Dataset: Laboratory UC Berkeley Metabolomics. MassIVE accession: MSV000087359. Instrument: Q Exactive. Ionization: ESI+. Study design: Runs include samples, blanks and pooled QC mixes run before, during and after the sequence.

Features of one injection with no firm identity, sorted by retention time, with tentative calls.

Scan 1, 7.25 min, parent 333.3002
89.0598,100 / 151.0968,53 [C6H15O4+ (loss of C13H26)] / 128.9536,25 / 133.0862,12 / 97.0648,7 [C6H9O+] / 274.0503,6 / 309.7333,6 / 281.2504,6 / 90.9767,6 / 287.9314,6 / 185.8989,6 / 90.0632,5 / 195.2164,5 / 68.9004,5 / 57.0703,4 [C4H9+] / 59.9650,4
Interpretation: [M+H]+ of C19H40O4; a weak lead is 2-[2-(2-tridecoxyethoxy)ethoxy]ethanol, CCCCCCCCCCCCCOCCOCCOCCO or something close to it. Class: Organooxygen compounds.
Structure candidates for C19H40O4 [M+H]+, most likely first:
  2-[2-(2-tridecoxyethoxy)ethoxy]ethanol, CCCCCCCCCCCCCOCCOCCOCCO (69%)
  not listed (31%)

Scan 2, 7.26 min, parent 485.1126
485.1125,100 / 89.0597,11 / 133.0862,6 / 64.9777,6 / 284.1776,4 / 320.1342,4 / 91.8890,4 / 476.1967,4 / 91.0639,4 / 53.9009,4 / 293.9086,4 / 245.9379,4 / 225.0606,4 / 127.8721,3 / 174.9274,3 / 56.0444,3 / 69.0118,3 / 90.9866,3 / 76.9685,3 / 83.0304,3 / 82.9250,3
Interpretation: The ion is C23H21F3N2NaO3S+. This ion alone may not settle the call.

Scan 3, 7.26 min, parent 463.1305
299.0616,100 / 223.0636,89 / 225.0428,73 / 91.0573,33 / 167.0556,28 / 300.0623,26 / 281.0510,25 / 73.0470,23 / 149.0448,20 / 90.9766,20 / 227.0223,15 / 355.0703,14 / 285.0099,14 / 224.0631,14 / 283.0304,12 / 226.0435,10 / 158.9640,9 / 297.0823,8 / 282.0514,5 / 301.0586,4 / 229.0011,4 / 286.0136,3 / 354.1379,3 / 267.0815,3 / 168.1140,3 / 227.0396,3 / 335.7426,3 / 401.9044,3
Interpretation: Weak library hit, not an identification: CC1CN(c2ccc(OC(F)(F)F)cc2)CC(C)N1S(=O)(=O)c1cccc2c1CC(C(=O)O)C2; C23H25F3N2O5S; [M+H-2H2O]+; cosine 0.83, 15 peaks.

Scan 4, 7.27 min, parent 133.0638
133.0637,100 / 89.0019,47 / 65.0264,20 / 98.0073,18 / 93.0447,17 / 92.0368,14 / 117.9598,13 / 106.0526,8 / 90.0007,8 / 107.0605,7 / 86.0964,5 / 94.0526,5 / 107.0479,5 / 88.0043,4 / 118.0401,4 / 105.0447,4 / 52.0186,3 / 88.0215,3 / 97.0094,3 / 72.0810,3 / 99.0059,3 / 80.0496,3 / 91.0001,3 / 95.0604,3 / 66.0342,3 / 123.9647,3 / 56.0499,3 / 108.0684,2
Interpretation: Precursor loses HCN to 106.0526. Small ions: 105.0447 C6H5N2+, 93.0447 C5H5N2+, 86.0964 C5H12N+, 72.0810 C4H10N+, 66.0342 C4H4N+, 56.0499 C3H6N+.

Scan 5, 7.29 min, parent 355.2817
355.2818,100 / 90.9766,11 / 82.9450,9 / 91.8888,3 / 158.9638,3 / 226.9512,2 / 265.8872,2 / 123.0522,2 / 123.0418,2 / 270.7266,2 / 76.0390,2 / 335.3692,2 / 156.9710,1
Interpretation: The ion is C19H40NaO4+. This ion alone may not settle the call.

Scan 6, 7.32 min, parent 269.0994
269.0994,100 [C17H17OS+ precursor] / 241.0681,17 [C15H13OS+ (loss of C2H4)] / 213.0370,3 [C13H9OS+ (loss of C4H8)] / 242.0715,2 / 135.0029,2 / 69.0701,2 [C5H9+] / 83.0856,2 [C6H11+ (loss of C11H6OS)] / 90.9765,1 / 57.0703,1 [C4H9+] / 132.9875,1 / 240.0606,1 / 97.1012,1 / 226.2527,1 / 124.0872,1 / 229.7583,1 / 256.1717,1 / 109.1012,1 / 214.0402,1 / 75.0982,1 / 71.0857,1 [C5H11+ (loss of C12H6OS)] / 81.0703,1 / 176.7967,1 / 190.8783,1 / 60.0447,1 / 122.8806,1 / 55.0547,1
Interpretation: [M+H]+ of C17H16OS, probably 2,4-Diethyl-thioxanthen-9-one, CCc1cc(CC)c2sc3ccccc3c(=O)c2c1.
Structure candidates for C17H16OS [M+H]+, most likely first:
  2,4-Diethyl-thioxanthen-9-one, CCc1cc(CC)c2sc3ccccc3c(=O)c2c1 (83%)
  not listed (17%)

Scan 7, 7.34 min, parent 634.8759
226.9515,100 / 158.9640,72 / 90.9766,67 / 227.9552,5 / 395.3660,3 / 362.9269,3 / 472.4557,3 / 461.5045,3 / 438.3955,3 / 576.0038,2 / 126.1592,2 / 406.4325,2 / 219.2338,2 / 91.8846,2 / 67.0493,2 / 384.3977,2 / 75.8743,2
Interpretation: Reads as inorganic or metal-containing ion.

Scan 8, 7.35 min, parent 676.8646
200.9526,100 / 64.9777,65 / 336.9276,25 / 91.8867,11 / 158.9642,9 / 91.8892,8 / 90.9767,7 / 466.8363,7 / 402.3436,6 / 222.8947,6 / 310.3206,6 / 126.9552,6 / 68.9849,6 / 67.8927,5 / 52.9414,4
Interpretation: Reads as inorganic or metal-containing ion.

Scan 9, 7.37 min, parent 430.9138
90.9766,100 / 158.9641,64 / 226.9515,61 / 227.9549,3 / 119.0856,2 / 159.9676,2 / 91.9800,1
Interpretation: Reads as inorganic or metal-containing ion.

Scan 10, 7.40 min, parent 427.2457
427.2453,100 [C24H36NaO5+ precursor] / 167.1042,36 [C8H16NaO2+] / 315.1199,23 [C16H20NaO5+ (loss of C8H16)] / 189.0164,21 [C8H6NaO4+] / 301.1411,18 [C16H22NaO4+ (loss of C8H14O)] / 91.8881,12 / 156.9873,10 / 105.0701,9 [C8H9+] / 275.0526,9 / 424.7438,8 / 184.8892,8 / 94.1178,8 / 221.9892,7 / 90.9522,7 / 89.0598,7
Interpretation: Ion formula probably C24H36NaO5+.

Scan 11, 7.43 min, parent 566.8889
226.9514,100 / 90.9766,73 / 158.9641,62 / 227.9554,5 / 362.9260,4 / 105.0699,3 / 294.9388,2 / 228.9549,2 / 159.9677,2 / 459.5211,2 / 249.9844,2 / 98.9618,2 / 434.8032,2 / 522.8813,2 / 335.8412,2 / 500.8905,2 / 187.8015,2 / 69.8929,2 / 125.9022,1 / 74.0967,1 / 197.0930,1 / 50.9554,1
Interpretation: Reads as inorganic or metal-containing ion.

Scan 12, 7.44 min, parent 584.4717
89.0597,100 [C4H9O2+] / 133.0861,70 [C6H13O3+] / 371.2274,11 [C16H35O9+] / 90.9767,11 / 158.9640,8 / 398.9086,7 / 177.1125,7 [C8H17O4+] / 90.0631,7 / 535.6024,6 / 134.1181,6 / 208.0195,6 / 189.0835,5 / 129.8883,5 / 140.0759,5 / 51.0276,4
Interpretation: [M+NH4]+ of C30H62O9; a weak lead is CCCCCCCCCCCCCCOCCOCCOCCOCCOCCOCCOCCOCCO or something close to it. Class: Organooxygen compounds.
Structure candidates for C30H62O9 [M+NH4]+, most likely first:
  CCCCCCCCCCCCCCOCCOCCOCCOCCOCCOCCOCCOCCO (58%)
  not listed (42%)

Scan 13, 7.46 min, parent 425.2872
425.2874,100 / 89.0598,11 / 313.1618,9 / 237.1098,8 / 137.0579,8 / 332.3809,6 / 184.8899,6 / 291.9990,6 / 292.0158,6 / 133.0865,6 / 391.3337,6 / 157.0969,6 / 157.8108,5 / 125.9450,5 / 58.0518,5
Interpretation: Ion formula probably C22H42NaO6+. A better scan would help confirm this.

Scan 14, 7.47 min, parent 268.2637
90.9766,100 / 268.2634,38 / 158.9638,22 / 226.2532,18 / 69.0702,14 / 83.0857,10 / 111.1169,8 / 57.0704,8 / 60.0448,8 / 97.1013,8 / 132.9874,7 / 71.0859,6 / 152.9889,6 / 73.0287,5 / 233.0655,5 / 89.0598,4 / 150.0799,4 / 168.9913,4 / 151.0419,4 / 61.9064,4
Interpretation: Ion formula probably C17H34NO+. A better scan would help confirm this. Some main peaks are unassigned, so the spectrum may be mixed.

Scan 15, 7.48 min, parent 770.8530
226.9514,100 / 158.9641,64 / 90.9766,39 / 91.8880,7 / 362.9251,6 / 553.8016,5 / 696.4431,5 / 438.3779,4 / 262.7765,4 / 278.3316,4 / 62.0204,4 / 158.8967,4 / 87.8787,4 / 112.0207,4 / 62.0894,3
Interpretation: Likely salt cluster ion: C11H11O22Na12+. A better scan would help confirm this.

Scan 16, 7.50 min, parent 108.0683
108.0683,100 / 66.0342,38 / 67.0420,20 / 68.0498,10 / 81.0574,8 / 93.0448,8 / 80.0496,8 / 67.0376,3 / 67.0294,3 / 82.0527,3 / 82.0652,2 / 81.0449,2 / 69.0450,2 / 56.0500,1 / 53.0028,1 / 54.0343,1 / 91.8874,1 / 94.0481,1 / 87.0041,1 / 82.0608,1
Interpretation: Precursor loses HCN to 81.0574. Small ions: 93.0448 C5H5N2+, 81.0449 C4H5N2+, 80.0496 C5H6N+, 69.0450 C3H5N2+, 68.0498 C4H6N+, 67.0294 C3H3N2+, 66.0342 C4H4N+.

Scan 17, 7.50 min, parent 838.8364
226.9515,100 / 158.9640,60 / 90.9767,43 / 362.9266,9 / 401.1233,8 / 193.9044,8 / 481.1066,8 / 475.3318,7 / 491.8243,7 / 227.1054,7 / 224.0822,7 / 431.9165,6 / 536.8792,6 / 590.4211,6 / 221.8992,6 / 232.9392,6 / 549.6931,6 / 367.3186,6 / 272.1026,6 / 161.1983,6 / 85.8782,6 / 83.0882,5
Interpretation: Likely salt cluster ion: C12H12O24Na13+. A better scan would help confirm this.

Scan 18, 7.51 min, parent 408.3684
195.1232,100 [C8H19O5+] / 89.0597,81 / 133.0862,47 / 196.1264,9 / 151.0966,7 [C6H15O4+] / 177.1124,7 / 107.0703,5 [C4H11O3+] / 90.0630,4 / 134.0896,3 / 57.0703,2 / 71.0859,2 / 85.1012,2
Interpretation: [M+NH4]+ of C22H46O5; a weak lead is 2-[2-[2-(2-tetradecoxyethoxy)ethoxy]ethoxy]ethanol, CCCCCCCCCCCCCCOCCOCCOCCOCCO or something close to it. Class: Organooxygen compounds.
Structure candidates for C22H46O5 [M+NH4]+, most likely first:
  2-[2-[2-(2-tetradecoxyethoxy)ethoxy]ethoxy]ethanol, CCCCCCCCCCCCCCOCCOCCOCCOCCO (64%)
  not listed (36%)

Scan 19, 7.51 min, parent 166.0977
125.0824,100 / 124.0872,89 [C6H10N3+ (loss of C2H2O)] / 166.0976,34 [C8H12N3O+ precursor] / 83.0605,14 [C4H7N2+ (loss of C4H5NO)] / 148.0871,14 [C8H10N3+ (loss of H2O)] / 109.0761,11 [C6H9N2+ (loss of C2H3NO)] / 107.0605,11 [C6H7N2+ (loss of C2H5NO)] / 59.0608,9 [C2H7N2+ (loss of C6H5NO)] / 150.1026,9 / 122.0714,8 [C6H8N3+ (loss of C2H4O)] / 123.0792,5 / 111.0917,5 [C6H11N2+ (loss of C2HNO)] / 97.0761,4 / 85.0761,4 / 56.0500,4 / 70.0654,3 / 81.0449,3 / 123.0918,3 / 98.0713,3 / 126.1029,3 / 112.0868,3 / 149.0819,3 / 84.0809,3 / 138.1029,3 / 68.0498,3 / 82.0652,2 / 110.0713,2 / 120.0558,2
Interpretation: Ion C8H12N3O+, likely [M+H]+ of C8H11N3O; structure open.
Structure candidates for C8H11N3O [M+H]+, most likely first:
  N-(2,5-dimethylpyrimidin-4-yl)acetamide, CC(=O)Nc1nc(C)ncc1C (in silico) (9%)
  CC(=O)Nc1cnc(C)nc1C (in silico) (4%)
  CC(=O)Nc1nc(C)cnc1C (in silico) (4%)
  not listed (83%)
